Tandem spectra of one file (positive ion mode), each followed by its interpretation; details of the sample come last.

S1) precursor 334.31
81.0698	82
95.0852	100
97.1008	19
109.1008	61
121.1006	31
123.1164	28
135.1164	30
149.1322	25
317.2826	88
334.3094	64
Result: Small ions: 149.1322 C11H17+, 135.1164 C10H15+, 123.1164 C9H15+, 121.1006 C9H13+, 109.1008 C8H13+, 97.1008 C7H13+, 95.0852 C7H11+, 81.0698 C6H9+. Retention 11.4 min.

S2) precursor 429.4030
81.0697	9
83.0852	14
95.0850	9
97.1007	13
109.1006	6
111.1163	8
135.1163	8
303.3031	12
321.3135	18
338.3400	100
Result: Small ions: 135.1163 C10H15+, 111.1163 C8H15+, 109.1006 C8H13+, 97.1007 C7H13+, 95.0850 C7H11+, 83.0852 C6H11+, 81.0697 C6H9+. Retention 11.5 min.

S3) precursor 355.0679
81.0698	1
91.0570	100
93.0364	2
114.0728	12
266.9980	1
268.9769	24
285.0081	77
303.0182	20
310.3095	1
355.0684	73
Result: Likely siloxane background ion. Estimated probability 0.95. Retention 11.5 min.

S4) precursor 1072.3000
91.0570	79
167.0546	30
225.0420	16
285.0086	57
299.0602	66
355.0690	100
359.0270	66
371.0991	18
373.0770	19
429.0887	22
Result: Likely siloxane background ion. Estimated probability 0.95. Retention 11.5 min.

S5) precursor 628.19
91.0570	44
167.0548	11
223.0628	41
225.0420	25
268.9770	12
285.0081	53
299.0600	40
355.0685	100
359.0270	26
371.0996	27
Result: Likely siloxane background ion. Estimated probability 0.95. Retention 11.5 min.

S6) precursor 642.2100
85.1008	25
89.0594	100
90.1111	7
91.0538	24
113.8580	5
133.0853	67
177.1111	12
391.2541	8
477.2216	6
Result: Small ions: 133.0853 C6H13O3+, 91.0538 C7H7+, 89.0594 C4H9O2+, 85.1008 C6H13+. Often a marker: 133.0853 (polyethylene glycol unit), 91.0538 (benzyl or tropylium), 89.0594 (polyethylene glycol unit); isomers are possible. Retention 11.5 min.

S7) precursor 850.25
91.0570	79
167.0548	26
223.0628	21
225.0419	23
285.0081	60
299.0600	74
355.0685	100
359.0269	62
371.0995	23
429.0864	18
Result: Likely siloxane background ion. Estimated probability 0.95. Retention 11.6 min.

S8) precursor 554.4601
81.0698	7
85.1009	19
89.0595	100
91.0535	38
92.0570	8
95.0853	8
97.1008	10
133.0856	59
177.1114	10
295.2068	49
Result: Small ions: 133.0856 C6H13O3+, 97.1008 C7H13+, 95.0853 C7H11+, 91.0535 C7H7+, 89.0595 C4H9O2+, 85.1009 C6H13+, 81.0698 C6H9+. Often a marker: 133.0856 (polyethylene glycol unit), 91.0535 (benzyl or tropylium), 89.0595 (polyethylene glycol unit); isomers are possible. Retention 11.6 min.

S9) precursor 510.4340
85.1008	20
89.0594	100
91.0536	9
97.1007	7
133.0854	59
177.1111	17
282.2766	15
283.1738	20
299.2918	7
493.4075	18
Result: Small ions: 133.0854 C6H13O3+, 97.1007 C7H13+, 91.0536 C7H7+, 89.0594 C4H9O2+, 85.1008 C6H13+. Often a marker: 133.0854 (polyethylene glycol unit), 89.0594 (polyethylene glycol unit); isomers are possible. Retention 11.6 min.

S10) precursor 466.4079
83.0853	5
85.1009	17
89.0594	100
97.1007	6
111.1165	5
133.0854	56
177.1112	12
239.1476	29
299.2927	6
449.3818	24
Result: Small ions: 133.0854 C6H13O3+, 97.1007 C7H13+, 89.0594 C4H9O2+, 85.1009 C6H13+. Often a marker: 133.0854 (polyethylene glycol unit), 89.0594 (polyethylene glycol unit); isomers are possible. Retention 11.6 min.

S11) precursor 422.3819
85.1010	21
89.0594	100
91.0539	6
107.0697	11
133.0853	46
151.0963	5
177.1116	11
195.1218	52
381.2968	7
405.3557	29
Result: Small ions: 151.0963 C6H15O4+, 133.0853 C6H13O3+, 107.0697 C4H11O3+, 91.0539 C7H7+, 89.0594 C4H9O2+, 85.1010 C6H13+. Often a marker: 133.0853 (polyethylene glycol unit), 89.0594 (polyethylene glycol unit); isomers are possible. Retention 11.6 min.

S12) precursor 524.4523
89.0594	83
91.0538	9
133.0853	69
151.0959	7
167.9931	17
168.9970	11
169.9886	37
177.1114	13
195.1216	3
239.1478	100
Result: Small ions: 151.0959 C6H15O4+, 133.0853 C6H13O3+, 91.0538 C7H7+, 89.0594 C4H9O2+. Often a marker: 133.0853 (polyethylene glycol unit), 89.0594 (polyethylene glycol unit); isomers are possible. Retention 11.6 min.

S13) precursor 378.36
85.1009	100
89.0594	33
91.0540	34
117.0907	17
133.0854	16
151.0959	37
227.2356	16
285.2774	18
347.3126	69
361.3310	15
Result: Small ions: 151.0959 C6H15O4+, 133.0854 C6H13O3+, 117.0907 C6H13O2+, 91.0540 C7H7+, 89.0594 C4H9O2+, 85.1009 C6H13+. Often a marker: 133.0854 (polyethylene glycol unit), 91.0540 (benzyl or tropylium), 89.0594 (polyethylene glycol unit); isomers are possible. Retention 11.6 min.

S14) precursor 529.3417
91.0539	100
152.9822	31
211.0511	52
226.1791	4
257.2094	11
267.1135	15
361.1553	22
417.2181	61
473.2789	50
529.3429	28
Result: Small ions: 91.0539 C7H7+. Often a marker: 91.0539 (benzyl or tropylium); isomers are possible. Retention 11.6 min.

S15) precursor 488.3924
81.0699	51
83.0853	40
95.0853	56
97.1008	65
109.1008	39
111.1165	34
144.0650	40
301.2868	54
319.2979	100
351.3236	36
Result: Small ions: 144.0650 C6H10NO3+, 111.1165 C8H15+, 109.1008 C8H13+, 97.1008 C7H13+, 95.0853 C7H11+, 83.0853 C6H11+, 81.0699 C6H9+. Retention 11.7 min.

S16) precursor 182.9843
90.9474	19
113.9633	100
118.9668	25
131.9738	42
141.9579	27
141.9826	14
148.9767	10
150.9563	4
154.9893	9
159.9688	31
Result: Likely inorganic or metal-containing ion. Estimated probability 0.80. Retention 11.7 min.

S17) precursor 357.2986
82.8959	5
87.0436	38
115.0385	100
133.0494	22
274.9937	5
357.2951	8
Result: Small ions: 133.0494 C5H9O4+, 115.0385 C5H7O3+, 87.0436 C4H7O2+. Retention 11.7 min.

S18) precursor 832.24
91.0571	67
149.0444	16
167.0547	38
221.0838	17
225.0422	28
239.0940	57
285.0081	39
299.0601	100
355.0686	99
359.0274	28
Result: Likely siloxane background ion. Estimated probability 0.95. Retention 11.7 min.

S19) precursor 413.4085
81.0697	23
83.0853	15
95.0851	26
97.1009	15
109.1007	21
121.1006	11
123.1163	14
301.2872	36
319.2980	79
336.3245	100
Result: Small ions: 123.1163 C9H15+, 121.1006 C9H13+, 109.1007 C8H13+, 97.1009 C7H13+, 95.0851 C7H11+, 83.0853 C6H11+, 81.0697 C6H9+. Retention 11.8 min.

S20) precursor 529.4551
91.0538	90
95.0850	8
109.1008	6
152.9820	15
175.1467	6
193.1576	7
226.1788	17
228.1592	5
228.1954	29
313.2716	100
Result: Small ions: 109.1008 C8H13+, 95.0850 C7H11+, 91.0538 C7H7+. Often a marker: 91.0538 (benzyl or tropylium); isomers are possible. Retention 11.8 min.

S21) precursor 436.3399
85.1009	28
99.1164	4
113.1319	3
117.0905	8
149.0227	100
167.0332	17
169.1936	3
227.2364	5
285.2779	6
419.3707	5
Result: Small ions: 117.0905 C6H13O2+, 85.1009 C6H13+. Retention 11.8 min.

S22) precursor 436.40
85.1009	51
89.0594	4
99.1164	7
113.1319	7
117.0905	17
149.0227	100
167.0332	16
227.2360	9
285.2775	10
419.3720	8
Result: Small ions: 117.0905 C6H13O2+, 113.1319 C8H17+, 99.1164 C7H15+, 85.1009 C6H13+. Retention 11.8 min.

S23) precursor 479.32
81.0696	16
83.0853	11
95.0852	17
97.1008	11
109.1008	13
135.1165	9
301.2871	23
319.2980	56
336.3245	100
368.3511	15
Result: Small ions: 135.1165 C10H15+, 109.1008 C8H13+, 97.1008 C7H13+, 95.0852 C7H11+, 83.0853 C6H11+, 81.0696 C6H9+. Retention 11.9 min.

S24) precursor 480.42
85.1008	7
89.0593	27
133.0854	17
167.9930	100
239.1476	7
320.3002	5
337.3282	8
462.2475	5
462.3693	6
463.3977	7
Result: Small ions: 133.0854 C6H13O3+, 89.0593 C4H9O2+, 85.1008 C6H13+. Often a marker: 133.0854 (polyethylene glycol unit), 89.0593 (polyethylene glycol unit); isomers are possible. Retention 11.9 min.

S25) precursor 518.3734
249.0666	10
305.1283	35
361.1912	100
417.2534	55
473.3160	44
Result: No annotation. Retention 11.9 min.

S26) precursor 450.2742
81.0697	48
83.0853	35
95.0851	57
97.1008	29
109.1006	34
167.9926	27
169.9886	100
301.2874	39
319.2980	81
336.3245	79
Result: Small ions: 109.1006 C8H13+, 97.1008 C7H13+, 95.0851 C7H11+, 83.0853 C6H11+, 81.0697 C6H9+. Retention 11.9 min.

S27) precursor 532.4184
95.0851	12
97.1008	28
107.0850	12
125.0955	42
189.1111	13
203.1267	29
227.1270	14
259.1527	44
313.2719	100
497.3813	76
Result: Small ions: 125.0955 C8H13O+, 107.0850 C8H11+, 97.1008 C7H13+, 95.0851 C7H11+. Retention 11.9 min.

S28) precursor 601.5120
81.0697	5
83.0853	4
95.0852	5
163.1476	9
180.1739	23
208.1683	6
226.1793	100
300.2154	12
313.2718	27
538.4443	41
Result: Small ions: 163.1476 C12H19+, 81.0697 C6H9+. Retention 11.9 min.

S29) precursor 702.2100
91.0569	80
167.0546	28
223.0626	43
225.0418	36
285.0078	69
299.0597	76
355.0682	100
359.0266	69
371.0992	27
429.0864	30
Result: Likely siloxane background ion. Estimated probability 0.95. Retention 11.9 min.

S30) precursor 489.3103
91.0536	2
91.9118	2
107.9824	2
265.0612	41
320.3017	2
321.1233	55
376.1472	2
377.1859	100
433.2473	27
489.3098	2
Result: Not annotated. Retention 11.9 min.

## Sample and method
Source given for the study: environmental samples
Acquired on: Q Exactive
This injection: extract: solid phase extraction (PPL), methanol; material: soil dissolved organic matter; setting: Amazon rain-forest soil; method: C18 reverse phase, positive mode, Q Exactive
Study: Soil DOM
Tags: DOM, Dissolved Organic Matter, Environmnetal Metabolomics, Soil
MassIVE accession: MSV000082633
